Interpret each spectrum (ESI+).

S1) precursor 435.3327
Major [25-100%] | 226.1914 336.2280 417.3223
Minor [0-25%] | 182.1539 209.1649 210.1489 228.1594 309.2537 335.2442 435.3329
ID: Tentative composition C24H43N4O3+. Possibly formed in the source. Eluted at 1877 s.
Assigned peaks: 209.1649 = C12H21N2O+; 210.1489 = C12H20NO2+; 226.1914 = C12H24N3O+; 228.1594 = C12H22NO3+; 335.2442 = C18H31N4O2+; 336.2280 = C18H30N3O3+ (C6H13N lost); 417.3223 = C24H41N4O2+ (H2O lost); 435.3329 = C24H43N4O3+ (precursor)

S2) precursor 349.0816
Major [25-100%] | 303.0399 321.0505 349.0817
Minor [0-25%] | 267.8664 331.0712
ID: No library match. Candidate ion formulas, none certain: C19H13N2O5+ (90% of fragment height); C11H17N4O7S+ (90% of fragment height). The first would be C19H12N2O5 as [M+H]+. If C19H13N2O5+: fragments: 331.0712 C19H11N2O4+, 321.0505 C17H9N2O5+. Mass differences fit H2O to 331.0712, C2H4 to 321.0505, C2H6O to 303.0399. Eluted at 1884 s.

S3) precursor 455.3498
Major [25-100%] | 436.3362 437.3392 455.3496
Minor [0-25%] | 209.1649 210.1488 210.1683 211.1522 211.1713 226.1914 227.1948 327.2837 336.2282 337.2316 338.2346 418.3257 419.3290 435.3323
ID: Ion formula C24H45N4O4+; adduct and structure open. What was isolated is the M+2 isotope of that ion. Eluted at 1887 s.

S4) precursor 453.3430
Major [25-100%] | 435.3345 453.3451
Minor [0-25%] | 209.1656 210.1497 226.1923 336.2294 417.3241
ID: Tentatively O=C1CCCCC(=O)NCCCCCCNC(=O)CCCCC(=O)NCCCCCCN1 (C24H44N4O4, [M+H]+). Eluted at 1889 s.
Assigned peaks: 209.1656 = C12H21N2O+; 226.1923 = C12H24N3O+; 336.2294 = C18H30N3O3+; 435.3345 = C24H43N4O3+ (H2O lost); 453.3451 = C24H45N4O4+ (precursor)
Candidates for C24H44N4O4 [M+H]+, with the chance of each: 0.64 O=C1CCCCC(=O)NCCCCCCNC(=O)CCCCC(=O)NCCCCCCN1; 0.08 O=C1CCCCCNC(=O)CCCCCNC(=O)CCCCCNC(=O)CCCCCN1; 0.28 something else

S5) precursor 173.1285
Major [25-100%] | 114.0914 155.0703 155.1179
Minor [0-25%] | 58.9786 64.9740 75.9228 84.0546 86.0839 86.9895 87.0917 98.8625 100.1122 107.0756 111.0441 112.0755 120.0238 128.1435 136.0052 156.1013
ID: Ion C8H17N2O2+, likely [M+H]+ of C8H16N2O2; structure open. Eluted at 1910 s.
Assigned peaks: 87.0917 = C4H11N2+ (C4H6O2 lost); 100.1122 = C6H14N+ (C2H3NO2 lost); 112.0755 = C6H10NO+ (C2H7NO lost); 114.0914 = C6H12NO+ (C2H5NO lost); 155.1179 = C8H15N2O+ (H2O lost); 156.1013 = C8H14NO2+ (NH3 lost)

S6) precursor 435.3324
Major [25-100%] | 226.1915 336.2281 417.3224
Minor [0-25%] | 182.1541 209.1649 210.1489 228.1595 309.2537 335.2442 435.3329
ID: Tentative composition C24H43N4O3+. Possibly formed in the source. Eluted at 1911 s.
Assigned peaks: 209.1649 = C12H21N2O+; 210.1489 = C12H20NO2+; 226.1915 = C12H24N3O+; 228.1595 = C12H22NO3+; 335.2442 = C18H31N4O2+; 336.2281 = C18H30N3O3+ (C6H13N lost); 417.3224 = C24H41N4O2+ (H2O lost); 435.3329 = C24H43N4O3+ (precursor)

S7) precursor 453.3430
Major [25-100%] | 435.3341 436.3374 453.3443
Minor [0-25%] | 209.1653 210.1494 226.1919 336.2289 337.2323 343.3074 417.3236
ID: Tentatively O=C1CCCCC(=O)NCCCCCCNC(=O)CCCCC(=O)NCCCCCCN1 (C24H44N4O4, [M+H]+). Eluted at 1914 s.
Assigned peaks: 209.1653 = C12H21N2O+; 210.1494 = C12H20NO2+; 226.1919 = C12H24N3O+; 336.2289 = C18H30N3O3+; 417.3236 = C24H41N4O2+ (2 H2O lost); 435.3341 = C24H43N4O3+ (H2O lost); 453.3443 = C24H45N4O4+ (precursor)
Candidates for C24H44N4O4 [M+H]+, with the chance of each: 0.65 O=C1CCCCC(=O)NCCCCCCNC(=O)CCCCC(=O)NCCCCCCN1; 0.08 O=C1CCCCCNC(=O)CCCCCNC(=O)CCCCCNC(=O)CCCCCN1; 0.27 something else

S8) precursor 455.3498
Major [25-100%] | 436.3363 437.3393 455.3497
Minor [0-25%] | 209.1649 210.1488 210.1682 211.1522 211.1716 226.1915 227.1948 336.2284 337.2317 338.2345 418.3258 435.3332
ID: Tentative composition C24H45N4O4+. What was isolated is the M+2 isotope of that ion. Eluted at 1918 s.

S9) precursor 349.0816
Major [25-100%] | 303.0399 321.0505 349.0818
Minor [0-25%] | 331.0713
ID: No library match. Candidate ion formulas, none certain: C19H13N2O5+ (90% of fragment height); C17H18O6P+ (85% of fragment height); C11H17N4O7S+ (90% of fragment height). The first would be C19H12N2O5 as [M+H]+. If C19H13N2O5+: peaks explained: 331.0713 C19H11N2O4+, 321.0505 C17H9N2O5+. Mass differences fit H2O to 331.0713, C2H4 to 321.0505, C2H6O to 303.0399. Eluted at 1921 s.

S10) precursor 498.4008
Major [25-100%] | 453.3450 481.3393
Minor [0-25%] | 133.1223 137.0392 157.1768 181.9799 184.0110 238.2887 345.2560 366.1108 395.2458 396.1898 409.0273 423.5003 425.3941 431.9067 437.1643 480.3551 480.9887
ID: Ion C26H52N5O4+, likely [M+H]+ of C26H51N5O4; structure open. This scan alone may not settle the call. Eluted at 1923 s.
Assigned peaks: 133.1223 = C7H17O2+; 453.3450 = C24H45N4O4+ (C2H7N lost)

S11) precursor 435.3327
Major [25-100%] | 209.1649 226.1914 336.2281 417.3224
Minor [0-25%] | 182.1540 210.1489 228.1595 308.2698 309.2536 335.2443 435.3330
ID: Tentative composition C24H43N4O3+. Possibly formed in the source. Eluted at 1955 s.
Assigned peaks: 209.1649 = C12H21N2O+; 210.1489 = C12H20NO2+; 226.1914 = C12H24N3O+; 228.1595 = C12H22NO3+; 335.2443 = C18H31N4O2+; 336.2281 = C18H30N3O3+ (C6H13N lost); 417.3224 = C24H41N4O2+ (H2O lost); 435.3330 = C24H43N4O3+ (precursor)

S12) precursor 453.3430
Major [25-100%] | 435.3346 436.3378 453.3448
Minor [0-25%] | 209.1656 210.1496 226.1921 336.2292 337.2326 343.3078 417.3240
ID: Tentatively O=C1CCCCC(=O)NCCCCCCNC(=O)CCCCC(=O)NCCCCCCN1 (C24H44N4O4, [M+H]+). Likely class: Lactams. Eluted at 1981 s.
Assigned peaks: 209.1656 = C12H21N2O+; 210.1496 = C12H20NO2+; 226.1921 = C12H24N3O+; 336.2292 = C18H30N3O3+; 417.3240 = C24H41N4O2+ (2 H2O lost); 435.3346 = C24H43N4O3+ (H2O lost); 453.3448 = C24H45N4O4+ (precursor)
Candidates for C24H44N4O4 [M+H]+, with the chance of each: 0.65 O=C1CCCCC(=O)NCCCCCCNC(=O)CCCCC(=O)NCCCCCCN1; 0.08 O=C1CCCCCNC(=O)CCCCCNC(=O)CCCCCNC(=O)CCCCCN1; 0.27 something else

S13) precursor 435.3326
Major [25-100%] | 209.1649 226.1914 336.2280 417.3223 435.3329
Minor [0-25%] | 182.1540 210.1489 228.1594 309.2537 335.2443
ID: Tentative composition C24H43N4O3+. Possibly formed in the source. Eluted at 1986 s.
Assigned peaks: 209.1649 = C12H21N2O+; 210.1489 = C12H20NO2+; 226.1914 = C12H24N3O+; 228.1594 = C12H22NO3+; 335.2443 = C18H31N4O2+; 336.2280 = C18H30N3O3+ (C6H13N lost); 417.3223 = C24H41N4O2+ (H2O lost); 435.3329 = C24H43N4O3+ (precursor)

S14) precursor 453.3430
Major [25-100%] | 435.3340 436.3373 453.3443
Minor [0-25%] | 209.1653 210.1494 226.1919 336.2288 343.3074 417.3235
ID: Tentatively O=C1CCCCC(=O)NCCCCCCNC(=O)CCCCC(=O)NCCCCCCN1 (C24H44N4O4, [M+H]+). Likely class: Lactams. Eluted at 2015 s.
Assigned peaks: 209.1653 = C12H21N2O+; 210.1494 = C12H20NO2+; 226.1919 = C12H24N3O+; 336.2288 = C18H30N3O3+; 417.3235 = C24H41N4O2+ (2 H2O lost); 435.3340 = C24H43N4O3+ (H2O lost); 453.3443 = C24H45N4O4+ (precursor)
Candidates for C24H44N4O4 [M+H]+, with the chance of each: 0.65 O=C1CCCCC(=O)NCCCCCCNC(=O)CCCCC(=O)NCCCCCCN1; 0.08 O=C1CCCCCNC(=O)CCCCCNC(=O)CCCCCNC(=O)CCCCCN1; 0.27 something else

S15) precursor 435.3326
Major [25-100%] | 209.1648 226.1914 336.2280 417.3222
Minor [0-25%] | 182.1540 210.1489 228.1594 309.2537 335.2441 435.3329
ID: Tentative composition C24H43N4O3+. Possibly formed in the source. Eluted at 2020 s.
Assigned peaks: 209.1648 = C12H21N2O+; 210.1489 = C12H20NO2+; 226.1914 = C12H24N3O+; 228.1594 = C12H22NO3+; 335.2441 = C18H31N4O2+; 336.2280 = C18H30N3O3+ (C6H13N lost); 417.3222 = C24H41N4O2+ (H2O lost); 435.3329 = C24H43N4O3+ (precursor)

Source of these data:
Source given for the study: environmental samples
Acquired on: LTQ Orbitrap Velos Pro
Material: stream water
Time: day 14
Health: hydraulic fracturing impacted
Setting: Laurel stream
Microcosm type: abiotic
Treatment: DBNPA biocide
Title: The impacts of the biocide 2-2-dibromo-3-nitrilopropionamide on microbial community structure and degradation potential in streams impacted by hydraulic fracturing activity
